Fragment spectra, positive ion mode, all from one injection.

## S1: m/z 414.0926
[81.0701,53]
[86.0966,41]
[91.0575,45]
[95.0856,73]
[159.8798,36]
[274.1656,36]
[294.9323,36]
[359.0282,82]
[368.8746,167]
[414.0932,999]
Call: Small ions: 95.0856 C7H11+, 86.0966 C5H12N+, 81.0701 C6H9+. Often a marker: 86.0966 (leucine or isoleucine immonium); isomers are possible. No confident formula. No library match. tR 6.7 min.

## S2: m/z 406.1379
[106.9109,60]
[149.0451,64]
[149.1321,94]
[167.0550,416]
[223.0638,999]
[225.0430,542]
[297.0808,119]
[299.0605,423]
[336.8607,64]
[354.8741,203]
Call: Likely siloxane background ion. tR 6.7 min.

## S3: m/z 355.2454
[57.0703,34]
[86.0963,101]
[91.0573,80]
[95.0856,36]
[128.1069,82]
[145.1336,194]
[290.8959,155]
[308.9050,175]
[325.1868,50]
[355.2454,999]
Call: Small ions: 145.1336 C7H17N2O+, 128.1069 C7H14NO+, 95.0856 C7H11+, 86.0963 C5H12N+, 57.0703 C4H9+. Often a marker: 86.0963 (leucine or isoleucine immonium); isomers are possible. No confident formula. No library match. tR 6.7 min.

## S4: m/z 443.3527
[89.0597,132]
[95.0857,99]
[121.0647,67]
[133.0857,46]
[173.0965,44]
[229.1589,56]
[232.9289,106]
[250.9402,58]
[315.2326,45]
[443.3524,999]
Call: Ion formula probably C29H47O3+. tR 6.7 min.
Peak formulas, by exact mass: 95.0857 = C7H11+; 121.0647 = C8H9O+; 173.0965 = C12H13O+; 229.1589 = C16H21O+; 315.2326 = C21H31O2+ loss of C8H16O; 443.3524 = C29H47O3+ (precursor)
Chance of each structure for C29H46O3 [M+H]+: 0.09 7-dehydroporiferasterol peroxide, CCC(C=CC(C)C1CCC2C1(C)CCC1C23C=CC2(CC(O)CCC12C)OO3)C(C)C; 0.07 CC(C)CCCC(C)C1CCC2C3CCC4(O)CC5OC(=O)C=C5CC4(C)C3CCC12C; 0.06 CC(=O)OC1C=C2CC(=O)C3C(CCC4(C)C(C(C)CCCC(C)C)CCC34)C2(C)CC1; 0.05 CC(=O)OC1CC(=O)C2(C)C(=CCC3C2CCC2(C)C(C(C)CCCC(C)C)CCC32)C1; 0.73 not listed

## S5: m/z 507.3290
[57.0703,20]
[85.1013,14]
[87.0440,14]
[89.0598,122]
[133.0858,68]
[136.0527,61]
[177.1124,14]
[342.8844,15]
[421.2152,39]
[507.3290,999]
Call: Likely formula C27H48O7 ([M+Na]+, ion C27H48NaO7+). This scan alone may not settle the call. tR 6.8 min.
Peak formulas, by exact mass: 57.0703 = C4H9+; 85.1013 = C6H13+; 87.0440 = C4H7O2+; 136.0527 = C8H8O2+•; 507.3290 = C27H48NaO7+ (precursor)
Chance of each structure for C27H48O7 [M+Na]+: 0.32 CCCCCCC(C)(C)c1ccc(OCCOCCOCCOCCOCCOCCO)cc1; 0.05 CCCCCCCCCc1ccc(OCCOCCOCCOCCOCCOCCO)cc1; 0.63 not listed

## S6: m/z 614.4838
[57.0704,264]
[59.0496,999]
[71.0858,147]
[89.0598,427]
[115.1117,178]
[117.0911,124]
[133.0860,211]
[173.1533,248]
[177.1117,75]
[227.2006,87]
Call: [M+NH4]+ of C31H64O10; a weak lead is CCCCCCCCCCCCCOCCOCCOCCOCCOCCOCCOCCOCCOCCO or something close to it. tR 6.9 min.
Peak formulas, by exact mass: 57.0704 = C4H9+; 59.0496 = C3H7O+; 71.0858 = C5H11+; 89.0598 = C4H9O2+; 115.1117 = C7H15O+; 117.0911 = C6H13O2+; 133.0860 = C6H13O3+; 173.1533 = C10H21O2+; 177.1117 = C8H17O4+; 227.2006 = C14H27O2+
Chance of each structure for C31H64O10 [M+NH4]+: 0.09 CCCCCCCCCCCCCOCCOCCOCCOCCOCCOCCOCCOCCOCCO; 0.07 CCCCCCCCCCOCC(C)OCC(C)OCC(C)OCCOCCOCCOCCOCCOCCO; 0.05 CCCCCCCOCC(C)OCC(C)OCC(C)OCC(C)OCC(C)OCC(C)OCCOCCOCCO (in silico); 0.79 not listed

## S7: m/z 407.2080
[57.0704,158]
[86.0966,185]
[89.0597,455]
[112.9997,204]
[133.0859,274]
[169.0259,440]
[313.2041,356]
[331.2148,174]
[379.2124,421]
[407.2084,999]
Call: Ion formula probably C23H27N4O3+. This scan alone may not settle the call. tR 6.9 min.
Peak formulas, by exact mass: 57.0704 = C4H9+; 86.0966 = C5H12N+; 379.2124 = C22H27N4O2+ loss of CO; 407.2084 = C23H27N4O3+ (precursor)

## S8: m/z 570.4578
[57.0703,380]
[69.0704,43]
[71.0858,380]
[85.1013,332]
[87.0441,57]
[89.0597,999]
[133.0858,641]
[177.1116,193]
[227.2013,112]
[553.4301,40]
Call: [M+NH4]+ of C29H60O9; a weak lead is CCCCCCCCCCCCCOCCOCCOCCOCCOCCOCCOCCOCCO or something close to it. tR 6.9 min.
Peak formulas, by exact mass: 57.0703 = C4H9+; 69.0704 = C5H9+; 71.0858 = C5H11+; 85.1013 = C6H13+; 87.0441 = C4H7O2+; 89.0597 = C4H9O2+; 133.0858 = C6H13O3+; 177.1116 = C8H17O4+; 227.2013 = C14H27O2+; 553.4301 = C29H61O9+ loss of NH3
Chance of each structure for C29H60O9 [M+NH4]+: 0.41 CCCCCCCCCCCCCOCCOCCOCCOCCOCCOCCOCCOCCO; 0.10 CC(C)CCCCCCCCCCOCCOCCOCCOCCOCCOCCOCCOCCO; 0.49 not listed

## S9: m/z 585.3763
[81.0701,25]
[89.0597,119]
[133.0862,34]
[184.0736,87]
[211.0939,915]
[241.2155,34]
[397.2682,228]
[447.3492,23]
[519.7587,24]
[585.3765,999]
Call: Ion formula probably C33H54NaO7+. tR 7.0 min.
Peak formulas, by exact mass: 211.0939 = C9H16NaO4+; 585.3765 = C33H54NaO7+ (precursor)

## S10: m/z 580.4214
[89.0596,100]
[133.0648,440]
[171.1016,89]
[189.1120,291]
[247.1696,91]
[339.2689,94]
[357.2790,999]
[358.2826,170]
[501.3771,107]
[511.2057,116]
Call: Likely formula C33H54O7 ([M+NH4]+, ion C33H58NO7+). Class: Steroids and steroid derivatives. tR 7.0 min.
Peak formulas, by exact mass: 133.0648 = C9H9O+; 171.1016 = C9H15O3+; 189.1120 = C9H17O4+; 247.1696 = C16H23O2+; 357.2790 = C24H37O2+; 501.3771 = C28H53O7+ loss of C5H5N
Chance of each structure for C33H54O7 [M+NH4]+: 0.06 CC(CCC(=O)O)C1CCC2C3C(O)CC4CC(OC(=O)CCCCCCCC(=O)O)CCC4(C)C3CCC12C (in silico); 0.05 CC(CCC(=O)O)C1CCC2C3CCC4CC(OC(=O)CCCCCCCC(=O)O)CCC4(C)C3CC(O)C12C (in silico); 0.04 CCC(C)(C)C(=O)OC1CCC2(C)C(CCC3C2CC(O)C2(C)C(C(C)CCC(=O)OCCC(=O)O)CCC32)C1; 0.85 not listed

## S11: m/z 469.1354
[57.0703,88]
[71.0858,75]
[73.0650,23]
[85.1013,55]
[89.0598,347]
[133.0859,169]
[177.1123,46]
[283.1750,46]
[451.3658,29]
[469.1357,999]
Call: Small ions: 133.0859 C6H13O3+, 89.0598 C4H9O2+, 85.1013 C6H13+, 73.0650 C4H9O+, 71.0858 C5H11+, 57.0703 C4H9+. Often a marker: 133.0859 (polyethylene glycol unit), 89.0598 (polyethylene glycol unit); isomers are possible. Formula candidates: C21H25O12+ (score 0.30, explains 74%). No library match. tR 7.0 min.

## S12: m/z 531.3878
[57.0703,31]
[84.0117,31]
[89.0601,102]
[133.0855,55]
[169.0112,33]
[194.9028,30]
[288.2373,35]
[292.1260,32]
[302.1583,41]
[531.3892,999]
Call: [M+Na]+ of C27H56O8; a weak lead is CCCCCCCCCCCCCOCCOCCOCCOCCOCCOCCOCCO or something close to it. Class: Organooxygen compounds. Another ion of the same compound would help confirm this. tR 7.0 min.
Peak formulas, by exact mass: 57.0703 = C4H9+; 531.3892 = C27H56NaO8+ (precursor)

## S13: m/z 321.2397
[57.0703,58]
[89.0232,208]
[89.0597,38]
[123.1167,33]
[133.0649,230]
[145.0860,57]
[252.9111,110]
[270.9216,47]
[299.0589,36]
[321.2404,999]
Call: Ion formula C18H34NaO3+; adduct and structure open. Another ion of the same compound would help confirm this. tR 7.0 min.

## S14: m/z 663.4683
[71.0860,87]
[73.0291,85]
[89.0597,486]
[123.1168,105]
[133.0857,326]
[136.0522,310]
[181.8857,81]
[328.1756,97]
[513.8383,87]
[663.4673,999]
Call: Likely formula C33H68O11 ([M+Na]+, ion C33H68NaO11+). Another ion of the same compound would help confirm this. tR 7.0 min.
Peak formulas, by exact mass: 71.0860 = C5H11+; 73.0291 = C3H5O2+; 89.0597 = C4H9O2+; 123.1168 = C9H15+; 133.0857 = C6H13O3+; 136.0522 = C8H8O2+•; 663.4673 = C33H68NaO11+ (precursor)

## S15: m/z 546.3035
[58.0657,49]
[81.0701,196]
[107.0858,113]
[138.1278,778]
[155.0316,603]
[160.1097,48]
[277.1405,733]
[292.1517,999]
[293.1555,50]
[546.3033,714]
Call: Ion formula probably C28H45NNaO8+. Another ion of the same compound would help confirm this. tR 7.1 min.
Peak formulas, by exact mass: 58.0657 = C3H8N+; 81.0701 = C6H9+; 107.0858 = C8H11+; 138.1278 = C9H16N+; 155.0316 = C5H8NaO4+; 160.1097 = C9H15NNa+; 277.1405 = C14H22NaO4+; 292.1517 = C14H23NNaO4+; 546.3033 = C28H45NNaO8+ (precursor)

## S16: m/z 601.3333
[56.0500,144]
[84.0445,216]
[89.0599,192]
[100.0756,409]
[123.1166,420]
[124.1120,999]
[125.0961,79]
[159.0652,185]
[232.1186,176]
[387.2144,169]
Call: Small ions: 159.0652 C7H11O4+, 125.0961 C8H13O+, 124.1120 C8H14N+, 123.1166 C9H15+, 100.0756 C5H10NO+, 89.0599 C4H9O2+, 84.0445 C4H6NO+, 56.0500 C3H6N+. Often a marker: 89.0599 (polyethylene glycol unit), 84.0445 (glutamate or glutamine fragment); isomers are possible. Formula candidates: C29H49N2O11+ (score 0.39, explains 95%). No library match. tR 7.1 min.

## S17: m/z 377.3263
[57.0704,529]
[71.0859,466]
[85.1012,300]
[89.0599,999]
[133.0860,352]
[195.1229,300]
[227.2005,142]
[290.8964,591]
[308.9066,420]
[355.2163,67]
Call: [M+H]+ of C21H44O5; a weak lead is 2-[2-[2-(2-tridecoxyethoxy)ethoxy]ethoxy]ethanol, CCCCCCCCCCCCCOCCOCCOCCOCCO or something close to it. Class: Organooxygen compounds. tR 7.1 min.
Peak formulas, by exact mass: 57.0704 = C4H9+; 71.0859 = C5H11+; 85.1012 = C6H13+; 195.1229 = C8H19O5+ loss of C13H26
Chance of each structure for C21H44O5 [M+H]+: 0.38 2-[2-[2-(2-tridecoxyethoxy)ethoxy]ethoxy]ethanol, CCCCCCCCCCCCCOCCOCCOCCOCCO; 0.62 not listed

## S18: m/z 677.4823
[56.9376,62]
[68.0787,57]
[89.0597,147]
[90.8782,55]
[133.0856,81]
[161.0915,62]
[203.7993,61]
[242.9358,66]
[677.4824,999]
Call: Ion formula probably C34H70NaO11+. Another ion of the same compound would help confirm this. tR 7.2 min.

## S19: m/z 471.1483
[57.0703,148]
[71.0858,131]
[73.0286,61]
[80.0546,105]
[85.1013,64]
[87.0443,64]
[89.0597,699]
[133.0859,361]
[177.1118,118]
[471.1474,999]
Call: Small ions: 133.0859 C6H13O3+, 89.0597 C4H9O2+, 87.0443 C4H7O2+, 85.1013 C6H13+, 73.0286 C3H5O2+, 71.0858 C5H11+, 57.0703 C4H9+. Often a marker: 133.0859 (polyethylene glycol unit), 89.0597 (polyethylene glycol unit); isomers are possible. Formula candidates: C21H27O12+ (score 0.40, explains 67%); C14H32O15P+ (score 0.09, explains 70%). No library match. tR 7.2 min.

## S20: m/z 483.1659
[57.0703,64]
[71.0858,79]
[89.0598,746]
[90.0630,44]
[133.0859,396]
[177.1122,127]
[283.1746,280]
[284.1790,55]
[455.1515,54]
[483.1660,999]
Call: Small ions: 133.0859 C6H13O3+, 89.0598 C4H9O2+, 71.0858 C5H11+, 57.0703 C4H9+. Often a marker: 133.0859 (polyethylene glycol unit), 89.0598 (polyethylene glycol unit); isomers are possible. No confident formula. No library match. tR 7.2 min.

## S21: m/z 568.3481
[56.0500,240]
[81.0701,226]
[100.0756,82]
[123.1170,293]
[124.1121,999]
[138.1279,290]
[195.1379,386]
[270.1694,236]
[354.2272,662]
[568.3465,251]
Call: Formula candidates: C30H50NO9+ (score 0.75, explains 88%). Assuming C30H50NO9+: assigned ions: 354.2272 C19H32NO5+, 270.1694 C14H24NO4+, 195.1379 C12H19O2+, 123.1170 C9H15+, 81.0701 C6H9+. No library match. tR 7.3 min.

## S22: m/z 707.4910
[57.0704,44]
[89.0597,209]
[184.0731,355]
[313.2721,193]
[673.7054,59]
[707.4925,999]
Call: Small ions: 89.0597 C4H9O2+, 57.0704 C4H9+. Often a marker: 89.0597 (polyethylene glycol unit); isomers are possible. No confident formula. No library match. tR 7.3 min.

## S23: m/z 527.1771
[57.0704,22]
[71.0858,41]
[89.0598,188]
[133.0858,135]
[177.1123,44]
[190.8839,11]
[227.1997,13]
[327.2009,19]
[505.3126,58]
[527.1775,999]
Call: Small ions: 133.0858 C6H13O3+, 89.0598 C4H9O2+, 71.0858 C5H11+, 57.0704 C4H9+. Often a marker: 133.0858 (polyethylene glycol unit), 89.0598 (polyethylene glycol unit); isomers are possible. No confident formula. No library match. tR 7.3 min.

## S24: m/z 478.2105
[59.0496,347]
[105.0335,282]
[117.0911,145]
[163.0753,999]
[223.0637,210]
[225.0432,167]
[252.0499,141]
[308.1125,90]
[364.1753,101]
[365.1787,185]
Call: Small ions: 117.0911 C6H13O2+, 59.0496 C3H7O+. Formula candidates: C23H33N3O6P+ (score 0.27, explains 89%). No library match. tR 7.3 min.

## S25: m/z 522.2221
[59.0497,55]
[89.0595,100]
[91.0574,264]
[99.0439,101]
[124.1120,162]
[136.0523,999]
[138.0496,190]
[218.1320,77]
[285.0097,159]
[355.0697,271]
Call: Small ions: 124.1120 C8H14N+, 99.0439 C5H7O2+, 89.0595 C4H9O2+, 59.0497 C3H7O+. No confident formula. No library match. tR 7.3 min.

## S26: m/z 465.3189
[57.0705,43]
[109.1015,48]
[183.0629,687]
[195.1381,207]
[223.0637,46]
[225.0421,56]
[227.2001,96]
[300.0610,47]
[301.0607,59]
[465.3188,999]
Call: Small ions: 109.1015 C8H13+. No confident formula. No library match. tR 7.4 min.

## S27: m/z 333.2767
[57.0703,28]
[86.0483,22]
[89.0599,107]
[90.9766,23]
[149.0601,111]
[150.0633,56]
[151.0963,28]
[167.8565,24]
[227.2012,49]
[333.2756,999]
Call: Small ions: 89.0599 C4H9O2+, 57.0703 C4H9+. Often a marker: 89.0599 (polyethylene glycol unit); isomers are possible. No confident formula. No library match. tR 7.4 min.

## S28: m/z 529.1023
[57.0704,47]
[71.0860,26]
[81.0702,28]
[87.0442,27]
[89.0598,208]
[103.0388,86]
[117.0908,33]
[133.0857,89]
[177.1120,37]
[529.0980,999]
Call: Small ions: 133.0857 C6H13O3+, 117.0908 C6H13O2+, 103.0388 C4H7O3+, 89.0598 C4H9O2+, 87.0442 C4H7O2+, 81.0702 C6H9+, 71.0860 C5H11+, 57.0704 C4H9+. Often a marker: 133.0857 (polyethylene glycol unit), 89.0598 (polyethylene glycol unit); isomers are possible. Formula candidates: C18H25O18+ (score 0.47, explains 70%). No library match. tR 7.5 min.

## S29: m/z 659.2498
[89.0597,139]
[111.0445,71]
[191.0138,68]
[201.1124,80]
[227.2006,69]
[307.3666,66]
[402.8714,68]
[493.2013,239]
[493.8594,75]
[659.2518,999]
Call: Formula candidates: C25H43N2O18+ (score 0.55, explains 59%). Assuming C25H43N2O18+: peaks explained: 493.2013 C20H33N2O12+, 227.2006 C14H27O2+, 201.1124 C10H17O4+, 111.0445 C6H7O2+, 89.0597 C4H9O2+. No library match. tR 7.5 min.

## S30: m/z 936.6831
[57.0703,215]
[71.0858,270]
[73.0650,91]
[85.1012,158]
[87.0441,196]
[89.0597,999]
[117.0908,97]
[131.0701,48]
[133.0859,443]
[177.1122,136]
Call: [M+NH4]+ of C46H94O17; a weak lead is CCCCCCCCCCCCCCOCCOCCOCCOCCOCCOCCOCCOCCOCCOCCOCCOCCOCCOCCOCCOCCO or something close to it. Class: Organooxygen compounds. tR 7.5 min.
Peak formulas, by exact mass: 57.0703 = C4H9+; 71.0858 = C5H11+; 73.0650 = C4H9O+; 85.1012 = C6H13+; 87.0441 = C4H7O2+; 89.0597 = C4H9O2+; 117.0908 = C6H13O2+; 131.0701 = C6H11O3+; 133.0859 = C6H13O3+; 177.1122 = C8H17O4+
Chance of each structure for C46H94O17 [M+NH4]+: 0.41 CCCCCCCCCCCCCCOCCOCCOCCOCCOCCOCCOCCOCCOCCOCCOCCOCCOCCOCCOCCOCCO; 0.59 not listed

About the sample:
Acquired on: Q Exactive
Study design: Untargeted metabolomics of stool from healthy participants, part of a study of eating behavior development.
Run details: method: C18 RP-UHPLC, Q Exactive, positive mode; run type: blank
Title: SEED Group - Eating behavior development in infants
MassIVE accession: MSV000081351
